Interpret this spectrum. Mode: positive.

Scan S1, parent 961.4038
dominant: 625.1740 | intermediate: 147.0436 [C9H7O2+]; 961.3979 [C46H66NaO20+ (precursor)]; 885.0956; 201.2088; 585.4378; 126.9651; 353.3441; 202.0481; 115.8992
Annotation: Best ion formula, uncertain: C46H66NaO20+. Another ion of the same compound would help confirm this. RT = 300 s

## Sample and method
Sample origin: Silybum marianum
MS platform: Orbitrap Fusion
Setting: botanical garden, adult live plants
Material: flower
Data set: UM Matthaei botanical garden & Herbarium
Keywords: Plant peptides
MassIVE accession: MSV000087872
